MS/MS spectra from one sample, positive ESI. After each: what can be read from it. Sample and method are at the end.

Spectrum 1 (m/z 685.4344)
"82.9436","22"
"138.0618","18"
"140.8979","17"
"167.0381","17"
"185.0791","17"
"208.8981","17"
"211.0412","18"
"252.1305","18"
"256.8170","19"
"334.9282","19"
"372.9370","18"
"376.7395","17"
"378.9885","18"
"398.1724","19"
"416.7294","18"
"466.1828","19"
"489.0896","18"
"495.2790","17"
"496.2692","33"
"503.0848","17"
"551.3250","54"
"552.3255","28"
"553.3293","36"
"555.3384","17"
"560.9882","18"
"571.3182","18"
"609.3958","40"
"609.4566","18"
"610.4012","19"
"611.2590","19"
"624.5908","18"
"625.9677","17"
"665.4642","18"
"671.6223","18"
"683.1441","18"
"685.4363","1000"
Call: Ion formula probably C42H63NaO4P+. This ion alone may not settle the call. tR 11.1 min.

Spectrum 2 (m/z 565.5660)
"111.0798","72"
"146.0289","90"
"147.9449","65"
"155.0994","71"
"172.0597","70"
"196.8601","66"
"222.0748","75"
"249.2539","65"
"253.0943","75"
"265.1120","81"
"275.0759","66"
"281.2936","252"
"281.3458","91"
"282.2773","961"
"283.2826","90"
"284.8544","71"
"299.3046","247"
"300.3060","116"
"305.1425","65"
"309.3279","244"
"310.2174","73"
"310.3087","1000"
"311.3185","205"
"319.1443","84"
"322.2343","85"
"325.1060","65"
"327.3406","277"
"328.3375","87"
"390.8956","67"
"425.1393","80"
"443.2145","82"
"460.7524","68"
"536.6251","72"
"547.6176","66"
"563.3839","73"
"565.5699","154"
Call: Composition C36H73N2O2+; not identified further. This scan alone may not settle the call. tR 10.5 min.

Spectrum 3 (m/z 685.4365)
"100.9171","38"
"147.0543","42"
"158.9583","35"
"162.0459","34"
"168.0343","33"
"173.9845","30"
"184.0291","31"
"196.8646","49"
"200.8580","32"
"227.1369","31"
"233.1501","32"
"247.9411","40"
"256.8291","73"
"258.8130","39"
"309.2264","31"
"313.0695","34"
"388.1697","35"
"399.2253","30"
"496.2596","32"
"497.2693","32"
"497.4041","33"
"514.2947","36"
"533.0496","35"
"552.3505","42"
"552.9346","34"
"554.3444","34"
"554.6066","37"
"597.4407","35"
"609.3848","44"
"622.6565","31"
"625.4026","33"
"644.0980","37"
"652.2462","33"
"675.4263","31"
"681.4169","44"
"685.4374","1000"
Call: Composition C42H63NaO4P+; not identified further. This ion alone may not settle the call. tR 11.1 min.

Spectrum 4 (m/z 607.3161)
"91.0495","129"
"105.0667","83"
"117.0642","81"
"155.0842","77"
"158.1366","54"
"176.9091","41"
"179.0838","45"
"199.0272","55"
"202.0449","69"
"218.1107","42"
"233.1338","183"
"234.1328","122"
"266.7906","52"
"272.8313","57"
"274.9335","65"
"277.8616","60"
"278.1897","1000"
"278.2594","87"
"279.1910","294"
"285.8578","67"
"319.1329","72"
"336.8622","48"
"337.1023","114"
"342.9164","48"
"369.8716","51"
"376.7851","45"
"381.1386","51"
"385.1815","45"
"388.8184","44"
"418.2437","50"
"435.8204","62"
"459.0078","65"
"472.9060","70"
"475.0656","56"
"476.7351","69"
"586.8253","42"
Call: Ion formula probably C38H43N2O5+. Estimated probability 0.58. tR 4.4 min.
Peaks: 91.0495 C2H7N2O2+ | 105.0667 C3H9N2O2+ | 234.1328 C10H20NO5+ | 278.1897 C20H24N+ | 319.1329 C21H19O3+ | 385.1815 C26H25O3+

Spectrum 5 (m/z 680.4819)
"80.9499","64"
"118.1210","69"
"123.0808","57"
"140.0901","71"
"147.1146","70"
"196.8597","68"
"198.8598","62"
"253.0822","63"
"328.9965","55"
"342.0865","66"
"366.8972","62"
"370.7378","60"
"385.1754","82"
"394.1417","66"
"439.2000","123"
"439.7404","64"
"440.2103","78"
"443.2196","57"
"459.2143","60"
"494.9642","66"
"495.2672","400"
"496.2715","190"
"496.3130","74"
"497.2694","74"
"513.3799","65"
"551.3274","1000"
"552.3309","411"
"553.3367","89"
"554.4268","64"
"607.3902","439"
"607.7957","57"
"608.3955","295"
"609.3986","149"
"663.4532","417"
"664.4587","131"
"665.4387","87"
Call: [M+NH4]+ of C42H63O4P, probably Tris(2,4-di-tert-butylphenyl)phosphate, CC(C)(C)c1ccc(OP(=O)(Oc2ccc(C(C)(C)C)cc2C(C)(C)C)Oc2ccc(C(C)(C)C)cc2C(C)(C)C)c(C(C)(C)C)c1. Likely class: Organic phosphoric acids and derivatives. This scan alone may not settle the call. Estimated probability 0.75. tR 11.1 min.
Peaks: 123.0808 C8H11O+ | 495.2672 C30H40O4P+ | 551.3274 C34H48O4P+ | 607.3902 C38H56O4P+ (loss of C4H11N) | 663.4532 C42H64O4P+ (loss of NH3)
Structure candidates for C42H63O4P [M+NH4]+, most likely first: 0.75 Tris(2,4-di-tert-butylphenyl)phosphate, CC(C)(C)c1ccc(OP(=O)(Oc2ccc(C(C)(C)C)cc2C(C)(C)C)Oc2ccc(C(C)(C)C)cc2C(C)(C)C)c(C(C)(C)C)c1 | 0.25 other

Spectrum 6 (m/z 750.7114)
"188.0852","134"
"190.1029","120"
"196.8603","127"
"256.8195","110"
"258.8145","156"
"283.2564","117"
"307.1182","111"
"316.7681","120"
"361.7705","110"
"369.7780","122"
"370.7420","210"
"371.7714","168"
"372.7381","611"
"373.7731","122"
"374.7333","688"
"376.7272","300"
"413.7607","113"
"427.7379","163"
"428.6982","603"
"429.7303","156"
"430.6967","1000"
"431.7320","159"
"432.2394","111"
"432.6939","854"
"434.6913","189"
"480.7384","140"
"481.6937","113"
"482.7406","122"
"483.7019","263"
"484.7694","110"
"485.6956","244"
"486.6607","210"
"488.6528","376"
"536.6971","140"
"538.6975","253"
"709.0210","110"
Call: Ion formula probably C51H92NO2+. Some main peaks are unassigned, so the spectrum may be mixed. tR 10.6 min.

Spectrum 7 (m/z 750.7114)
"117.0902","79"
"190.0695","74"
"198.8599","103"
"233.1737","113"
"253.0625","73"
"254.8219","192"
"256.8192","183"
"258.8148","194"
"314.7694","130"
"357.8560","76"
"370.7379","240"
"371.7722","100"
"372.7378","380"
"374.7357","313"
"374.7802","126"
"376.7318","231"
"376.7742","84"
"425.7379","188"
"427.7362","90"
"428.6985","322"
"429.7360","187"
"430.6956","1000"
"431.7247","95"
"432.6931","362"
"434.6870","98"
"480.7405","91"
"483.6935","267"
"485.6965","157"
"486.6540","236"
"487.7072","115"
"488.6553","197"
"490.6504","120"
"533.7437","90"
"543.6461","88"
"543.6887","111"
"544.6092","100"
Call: Ion formula probably C51H92NO2+. Some main peaks are unassigned, so the spectrum may be mixed. tR 12.0 min.

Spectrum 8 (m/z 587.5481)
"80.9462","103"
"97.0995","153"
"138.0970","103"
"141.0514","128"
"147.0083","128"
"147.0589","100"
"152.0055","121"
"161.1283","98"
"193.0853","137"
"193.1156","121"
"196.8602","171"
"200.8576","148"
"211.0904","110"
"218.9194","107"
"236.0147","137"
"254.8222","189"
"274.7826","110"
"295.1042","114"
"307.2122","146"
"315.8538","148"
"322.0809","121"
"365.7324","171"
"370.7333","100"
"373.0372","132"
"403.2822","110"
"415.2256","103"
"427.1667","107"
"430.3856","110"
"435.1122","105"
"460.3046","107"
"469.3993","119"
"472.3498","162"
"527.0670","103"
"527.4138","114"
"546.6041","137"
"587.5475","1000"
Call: Ion formula probably C36H72N2NaO2+. This ion alone may not settle the call. Some main peaks are unassigned, so the spectrum may be mixed. tR 10.5 min.

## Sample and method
Acquired on: maXis
Sample metadata: method: maXis QTOF; run type: pooled QC
Dataset: Coral Interface Metabolomics
